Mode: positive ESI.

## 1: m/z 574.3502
# big peaks (>20%)
184.0733 [C5H15NO4P+]
# mid-size peaks (5-20%)
246.0376 [C5H13NO8P+],104.1068 [C5H14NO+],86.0965 [C5H12N+]
# small peaks (<5%)
124.9998
Annotation: Ion formula probably C29H53NO8P+. Observed at 6.2 min.

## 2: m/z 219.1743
# big peaks (>20%)
219.1745 [precursor],190.9531,172.9426,163.1481 [C12H19+ (loss of C3H4O)],163.0755,149.1325 [C11H17+ (loss of C4H6O)],135.1167 [C10H15+ (loss of C5H8O)],123.1168 [C9H15+ (loss of C6H8O)],123.0440,121.1011 [C9H13+ (loss of C6H10O)],109.1012 [C8H13+],107.0855 [C8H11+],95.0856 [C7H11+],93.0699 [C7H9+],81.0700 [C6H9+],69.0701 [C5H9+]
# mid-size peaks (5-20%)
213.9689,195.9582,131.0854 [C10H11+ (loss of C5H12O)],91.0543 [C7H7+],79.0542 [C6H7+],67.0546 [C5H7+]
Annotation: Ion formula C15H23O+; adduct and structure open. Likely class: Prenol lipids. Confidence 1.00. Observed at 6.2 min.
Possible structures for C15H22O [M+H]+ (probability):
  beta-Sinensal, C=CC(=C)CCC=C(C)CCC=C(C)C=O 30%
  alpha-Sinensal, C=CC(C)=CCC=C(C)CCC=C(C)C=O 17%
  CC1CCC2C(C)(C)C3C=C(C=O)CCC132 5%
  something else 48%

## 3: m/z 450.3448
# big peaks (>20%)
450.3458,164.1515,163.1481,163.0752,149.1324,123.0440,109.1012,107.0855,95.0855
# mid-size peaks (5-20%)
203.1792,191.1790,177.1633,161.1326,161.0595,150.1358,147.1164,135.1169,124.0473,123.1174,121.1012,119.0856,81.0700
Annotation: Ion formula probably C31H45O2+. What was isolated is the M+1 isotope of that ion. Confidence 0.82. Observed at 6.2 min.

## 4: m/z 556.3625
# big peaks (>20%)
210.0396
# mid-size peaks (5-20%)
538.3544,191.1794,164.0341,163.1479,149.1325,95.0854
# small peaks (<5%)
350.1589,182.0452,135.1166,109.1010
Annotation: Tentative formulas, best first: C33H50NO6+ (95% of fragment height); C26H55NO9P+ (86% of fragment height). Assuming C33H50NO6+: main product ions: 538.3544 C33H48NO5+, 210.0396 C9H8NO5+, 191.1794 C14H23+, 164.0341 C8H6NO3+, 163.1479 C12H19+, 149.1325 C11H17+, 109.1010 C8H13+, 95.0854 C7H11+. Observed at 6.3 min.

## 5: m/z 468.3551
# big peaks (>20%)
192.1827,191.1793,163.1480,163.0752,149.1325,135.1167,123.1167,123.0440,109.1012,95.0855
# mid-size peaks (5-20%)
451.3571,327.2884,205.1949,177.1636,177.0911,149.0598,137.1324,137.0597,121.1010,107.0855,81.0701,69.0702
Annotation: Ion formula probably C31H47O3+. What was isolated is the M+1 isotope of that ion. Confidence 0.77. Observed at 6.3 min.

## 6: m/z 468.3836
# big peaks (>20%)
327.2895,192.1827,191.1792 [C14H23+],163.1481 [C12H19+],163.0753 [C10H11O2+],149.1324 [C11H17+],135.1167 [C10H15+],123.1168 [C9H15+],123.0439 [C7H7O2+],109.1012 [C8H13+],95.0855 [C7H11+],81.0700 [C6H9+]
# mid-size peaks (5-20%)
451.3578 [C31H47O2+ (loss of NH3)],205.1951 [C15H25+],177.0905 [C11H13O2+],149.0596 [C9H9O2+],137.1324 [C10H17+],137.0597 [C8H9O2+],121.1011 [C9H13+],107.0855 [C8H11+],97.1012 [C7H13+],83.0856 [C6H11+]
Annotation: Ion formula probably C31H50NO2+. This ion alone may not settle the call. Confidence 0.76. Observed at 6.3 min.

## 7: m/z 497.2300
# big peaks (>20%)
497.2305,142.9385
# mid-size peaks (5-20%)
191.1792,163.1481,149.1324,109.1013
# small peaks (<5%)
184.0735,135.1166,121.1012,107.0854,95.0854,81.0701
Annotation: Small ions: 163.1481 C12H19+, 149.1324 C11H17+, 109.1013 C8H13+. Observed at 6.3 min.

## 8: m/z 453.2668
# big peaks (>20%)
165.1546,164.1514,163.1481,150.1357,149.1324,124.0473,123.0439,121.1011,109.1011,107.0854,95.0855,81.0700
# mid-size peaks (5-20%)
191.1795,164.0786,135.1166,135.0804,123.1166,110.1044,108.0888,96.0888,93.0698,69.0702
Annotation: Small ions: 163.1481 C12H19+, 149.1324 C11H17+, 135.1166 C10H15+, 135.0804 C9H11O+, 123.1166 C9H15+, 123.0439 C7H7O2+, 121.1011 C9H13+, 109.1011 C8H13+, 107.0854 C8H11+, 95.0855 C7H11+, 93.0698 C7H9+, 81.0700 C6H9+, 69.0702 C5H9+. Observed at 6.3 min.

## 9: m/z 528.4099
# big peaks (>20%)
133.0857 [C6H13O3+],89.0597 [C4H9O2+],85.1012 [C6H13+],71.0858 [C5H11+],57.0704 [C4H9+]
# mid-size peaks (5-20%)
229.2158 [C14H29O2+],177.1116 [C8H17O4+],117.0910 [C6H13O2+],73.0650 [C4H9O+]
# small peaks (<5%)
273.2419,185.1892,141.1637 [C10H21+],107.0699,99.1170,87.0438 [C4H7O2+],83.0855 [C6H11+]
Annotation: Likely CCCCCCCCCCOCCOCCOCCOCCOCCOCCOCCOCCO or a close isomer (C26H54O9, [M+NH4]+). Likely class: Organooxygen compounds. Confidence 0.71. Observed at 6.3 min.
Possible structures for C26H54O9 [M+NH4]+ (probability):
  CCCCCCCCCCOCCOCCOCCOCCOCCOCCOCCOCCO 71%
  something else 29%

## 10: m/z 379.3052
# big peaks (>20%)
133.0858 [C6H13O3+],89.0597 [C4H9O2+],85.1012 [C6H13+],71.0858 [C5H11+],57.0703 [C4H9+]
# mid-size peaks (5-20%)
239.1479 [C10H23O6+],177.1124 [C8H17O4+]
# small peaks (<5%)
151.0959,83.0854,73.0651
Annotation: Tentatively 2-[2-[2-[2-(2-decoxyethoxy)ethoxy]ethoxy]ethoxy]ethanol, CCCCCCCCCCOCCOCCOCCOCCOCCO or a related isomer (C20H42O6, [M+H]+). Likely class: Organooxygen compounds. Confidence 0.63. Observed at 6.3 min.
Possible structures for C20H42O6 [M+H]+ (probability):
  2-[2-[2-[2-(2-decoxyethoxy)ethoxy]ethoxy]ethoxy]ethanol, CCCCCCCCCCOCCOCCOCCOCCOCCO 63%
  CCCCCCC(C)CCOCCOCCOCCOCCOCCO 3%
  something else 34%

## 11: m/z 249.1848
# big peaks (>20%)
249.1849 [precursor],193.1222 [C12H17O2+ (piece *c1cc(C(C)=O)cc(C(C)(C)C)c1O)]
# mid-size peaks (5-20%)
137.0596 [C8H9O2+],57.0703 [C4H9+ (piece *C(C)(C)C)]
Annotation: Likely 3',5'-Bis(tert-butyl)-4'-hydroxyacetophenone, CC(=O)c1cc(C(C)(C)C)c(O)c(C(C)(C)C)c1 (C16H24O2, [M+H]+). Confidence 0.76. Observed at 6.3 min.
Possible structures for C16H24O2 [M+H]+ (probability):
  3',5'-Bis(tert-butyl)-4'-hydroxyacetophenone, CC(=O)c1cc(C(C)(C)C)c(O)c(C(C)(C)C)c1 76%
  1-(3,5-ditert-butyl-2-hydroxyphenyl)ethanone, CC(=O)c1cc(C(C)(C)C)cc(C(C)(C)C)c1O 3%
  7-tert-butyl-2,2,8-trimethyl-3,4-dihydrochromen-6-ol, Cc1c2c(cc(O)c1C(C)(C)C)CCC(C)(C)O2 3%
  something else 18%

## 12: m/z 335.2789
# big peaks (>20%)
133.0858,89.0597,85.1013 [C6H13+],71.0858 [C5H11+],57.0703 [C4H9+]
# mid-size peaks (5-20%)
335.2828 [precursor],195.1227 [C8H19O5+],177.1121,107.0703 [C4H11O3+]
# small peaks (<5%)
151.0966 [C6H15O4+],83.0856,73.0650
Annotation: Tentatively 2-[2-[2-(2-decoxyethoxy)ethoxy]ethoxy]ethanol, CCCCCCCCCCOCCOCCOCCOCCO or a related isomer (C18H38O5, [M+H]+). Likely class: Organooxygen compounds. Confidence 0.70. Observed at 6.4 min.
Possible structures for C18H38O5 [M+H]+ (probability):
  2-[2-[2-(2-decoxyethoxy)ethoxy]ethoxy]ethanol, CCCCCCCCCCOCCOCCOCCOCCO 70%
  something else 30%

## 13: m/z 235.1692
# big peaks (>20%)
235.1692 [precursor],179.1065 [C11H15O2+ (piece *c1cc(C=O)cc(C(C)(C)C)c1O)]
# mid-size peaks (5-20%)
123.0439 [C7H7O2+],57.0703 [C4H9+ (piece *C(C)(C)C)]
# small peaks (<5%)
217.1955,189.1634,177.0921,175.1478 [C13H19+ (loss of C2H4O2)],161.1322 [C12H17+ (loss of C3H6O2)],147.1163,137.0960,133.1009 [C10H13+],121.1008 [C9H13+],119.0857 [C9H11+],113.9635,109.1013 [C8H13+],107.0855 [C8H11+],95.0856 [C7H11+],93.0699 [C7H9+],91.0541 [C7H7+ benzyl/tropylium],81.0700 [C6H9+],67.0545 [C5H7+]
Annotation: Likely 3,5-Ditert-butyl-4-hydroxybenzaldehyde, CC(C)(C)c1cc(C=O)cc(C(C)(C)C)c1O (C15H22O2, [M+H]+). Confidence 0.83. Observed at 6.4 min.
Possible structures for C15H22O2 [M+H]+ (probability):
  3,5-Ditert-butyl-4-hydroxybenzaldehyde, CC(C)(C)c1cc(C=O)cc(C(C)(C)C)c1O 83%
  3,5-Di-tert-butylsalicylaldehyde, CC(C)(C)c1cc(C=O)c(O)c(C(C)(C)C)c1 6%
  something else 11%

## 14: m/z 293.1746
# big peaks (>20%)
293.1752 [precursor],237.1122 [C13H17O4+ (loss of C4H8)]
# mid-size peaks (5-20%)
209.1177 [C12H17O3+ (loss of C5H8O)],181.0497 [C9H9O4+],57.0703 [C4H9+]
# small peaks (<5%)
275.1624,265.1800 [C16H25O3+ (loss of CO)],241.1893,219.1018 [C13H15O3+ (loss of C4H10O)],191.1072 [C12H15O2+],153.0545 [C8H9O3+],151.1117 [C10H15O+],135.1171 [C10H15+],123.1165 [C9H15+],121.1008 [C9H13+],111.0446 [C6H7O2+],109.1014 [C8H13+],95.0854 [C7H11+],83.0851 [C6H11+],81.0701 [C6H9+],71.0859 [C5H11+],67.0548 [C5H7+]
Annotation: Ion formula C17H25O4+; adduct and structure open. A better scan would help confirm this. Confidence 0.97. Observed at 6.6 min.

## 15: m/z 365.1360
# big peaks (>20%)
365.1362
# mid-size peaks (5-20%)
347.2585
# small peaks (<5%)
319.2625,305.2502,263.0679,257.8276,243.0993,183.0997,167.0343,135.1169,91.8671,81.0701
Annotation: Ion formula C20H22NaO5+; adduct and structure open. This ion alone may not settle the call. Observed at 6.6 min.

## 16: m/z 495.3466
# big peaks (>20%)
495.3456 [precursor],191.1794 [C14H23+],169.0496 [C8H9O4+],167.0339 [C8H7O4+],163.1479 [C12H19+],149.1325 [C11H17+],142.9389,135.1167 [C10H15+],95.0856 [C7H11+]
# mid-size peaks (5-20%)
217.1962,203.1796 [C15H23+],201.1631 [C15H21+],175.1477 [C13H19+],161.1319 [C12H17+],147.1168 [C11H15+],123.1170 [C9H15+],121.1013 [C9H13+],119.0856 [C9H11+],109.1012 [C8H13+],107.0856 [C8H11+],93.0699 [C7H9+],81.0700 [C6H9+]
Annotation: Ion formula probably C32H47O4+. Confidence 0.66. Observed at 6.6 min.

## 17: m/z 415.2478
# big peaks (>20%)
153.0546 [C8H9O3+],133.1015 [C10H13+],123.1169 [C9H15+],119.0855 [C9H11+],109.1012 [C8H13+],107.0855 [C8H11+],95.0856 [C7H11+],93.0699 [C7H9+],81.0701 [C6H9+]
# mid-size peaks (5-20%)
415.2468 [precursor],397.2368 [C25H33O4+ (loss of H2O)],231.1375 [C15H19O2+],159.1173 [C12H15+],147.1169 [C11H15+],145.1007 [C11H13+],135.1169 [C10H15+],135.0801 [C9H11O+],121.1013 [C9H13+],107.0490 [C7H7O+],105.0699 [C8H9+],79.0546 [C6H7+],69.0338 [C4H5O+]
Annotation: Ion C25H35O5+, likely [M+H]+ of C25H34O5; structure open. Likely class: Prenol lipids. A better scan would help confirm this. Confidence 0.86. Observed at 6.7 min.

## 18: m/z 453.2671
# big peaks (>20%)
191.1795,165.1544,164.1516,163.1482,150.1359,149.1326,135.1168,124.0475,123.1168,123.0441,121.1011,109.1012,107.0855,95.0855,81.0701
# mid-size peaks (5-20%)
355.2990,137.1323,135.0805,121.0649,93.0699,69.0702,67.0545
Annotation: Small ions: 163.1482 C12H19+, 149.1326 C11H17+, 137.1323 C10H17+, 135.1168 C10H15+, 135.0805 C9H11O+, 123.1168 C9H15+, 123.0441 C7H7O2+, 121.1011 C9H13+, 121.0649 C8H9O+, 109.1012 C8H13+, 107.0855 C8H11+, 95.0855 C7H11+, 93.0699 C7H9+, 81.0701 C6H9+, 69.0702 C5H9+, 67.0545 C5H7+. Observed at 6.7 min.

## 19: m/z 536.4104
# big peaks (>20%)
184.0734 [C5H15NO4P+]
# mid-size peaks (5-20%)
536.4127 [precursor],190.0862 [C11H12NO2+],104.1070 [C5H14NO+],86.0966 [C5H12N+]
# small peaks (<5%)
124.9999 [C2H6O4P+],60.0813
Annotation: A weak lead: LPC O-20:1, C28H58NO6P, [M+H]+. Confidence 0.54. Observed at 6.7 min.

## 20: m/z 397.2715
# big peaks (>20%)
98.9842 [H4O4P+],85.1012 [C6H13+],75.0443 [C3H7O2+],71.0858 [C5H11+],57.0704 [C4H9+],57.0340 [C3H5O+]
# mid-size peaks (5-20%)
149.0960 [C10H13O+],135.0803 [C9H11O+],121.0648 [C8H9O+],119.0857 [C9H11+],111.1170 [C8H15+],109.1013 [C8H13+],97.1012 [C7H13+],95.0855 [C7H11+],83.0856 [C6H11+],81.0700 [C6H9+],69.0702 [C5H9+],59.0496 [C3H7O+]
# small peaks (<5%)
173.0215 [C3H10O6P+],107.0856 [C8H11+],99.1168 [C7H15+],55.0548 [C4H7+]
Annotation: A weak lead: LPA O-16:0, C19H41O6P, [M+H]+. Confidence 0.52. Observed at 6.7 min.

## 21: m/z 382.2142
# big peaks (>20%)
146.1174 [C7H16NO2+],100.1120 [C6H14N+]
# mid-size peaks (5-20%)
382.2138 [precursor],272.0216,201.1273 [C14H17O+],145.1009 [C11H13+],131.0856 [C10H11+],117.0696 [C9H9+],109.1011 [C8H13+],107.0857 [C8H11+],105.0699 [C8H9+],93.0700 [C7H9+],91.0542 [C7H7+],81.0700 [C6H9+]
# small peaks (<5%)
152.0527,69.0704 [C5H9+]
Annotation: Ion formula probably C22H33KNO2+. This ion alone may not settle the call. Confidence 0.64. Observed at 6.8 min.

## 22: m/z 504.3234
# big peaks (>20%)
487.2966 [C29H44O4P+ (loss of NH3)],431.2346 [C25H36O4P+ (loss of C4H11N)],375.1720 [C21H28O4P+],319.1093 [C17H20O4P+],57.0704 [C4H9+]
# mid-size peaks (5-20%)
263.0468 [C13H12O4P+]
Annotation: Tentatively CC(C)(C)c1cc2c(c(C(C)(C)C)c1)OP(=O)(O)Oc1c(cc(C(C)(C)C)cc1C(C)(C)C)C2 (C29H43O4P, [M+NH4]+). Confidence 0.63. Observed at 6.8 min.
Possible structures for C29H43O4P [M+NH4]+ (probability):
  CC(C)(C)c1cc2c(c(C(C)(C)C)c1)OP(=O)(O)Oc1c(cc(C(C)(C)C)cc1C(C)(C)C)C2 63%
  something else 37%

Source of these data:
Source given for the study: environmental samples
Instrument: Q Exactive
Study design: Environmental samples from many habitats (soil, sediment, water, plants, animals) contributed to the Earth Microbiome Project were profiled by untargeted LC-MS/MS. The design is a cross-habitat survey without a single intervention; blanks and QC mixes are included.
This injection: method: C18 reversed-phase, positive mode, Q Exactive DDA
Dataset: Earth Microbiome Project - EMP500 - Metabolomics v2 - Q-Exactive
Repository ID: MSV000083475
